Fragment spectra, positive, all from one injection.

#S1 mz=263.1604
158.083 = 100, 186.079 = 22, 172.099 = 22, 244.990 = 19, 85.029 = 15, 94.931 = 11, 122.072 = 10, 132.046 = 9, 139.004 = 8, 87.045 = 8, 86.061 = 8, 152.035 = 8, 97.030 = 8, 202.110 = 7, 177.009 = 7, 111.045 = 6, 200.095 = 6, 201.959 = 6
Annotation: Best ion formula, uncertain: C11H23N2O5+. RT = 0.6 min.
Peaks: m/z 172.099 C11H12N2+•; m/z 158.083 C10H10N2+•; m/z 122.072 C8H10O+•; m/z 87.045 C4H7O2+; m/z 85.029 C4H5O2+

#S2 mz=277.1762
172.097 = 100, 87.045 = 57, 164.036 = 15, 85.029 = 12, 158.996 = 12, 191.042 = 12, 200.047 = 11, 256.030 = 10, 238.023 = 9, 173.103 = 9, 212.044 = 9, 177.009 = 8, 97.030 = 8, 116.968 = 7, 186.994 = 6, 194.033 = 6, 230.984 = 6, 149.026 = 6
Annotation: Best ion formula, uncertain: C12H25N2O5+. This scan alone may not settle the call. RT = 0.5 min.
Peaks: m/z 172.097 C8H14NO3+; m/z 87.045 C4H7O2+; m/z 85.029 C4H5O2+

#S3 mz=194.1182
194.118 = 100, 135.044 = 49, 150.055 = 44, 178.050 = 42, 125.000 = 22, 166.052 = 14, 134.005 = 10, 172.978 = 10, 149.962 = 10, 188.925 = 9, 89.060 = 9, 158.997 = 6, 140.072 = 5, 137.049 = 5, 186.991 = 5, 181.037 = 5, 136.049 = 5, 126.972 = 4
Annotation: The ion is C11H16NO2+. This scan alone may not settle the call. RT = 0.5 min

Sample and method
Source: Zea mays
MS platform: Q-Exactive
Method: Q-Exactive LC-MS/MS
Health: infected
Title: 3D-Maize I
Keywords: Maize, Metabolomics, LC-MS/MS
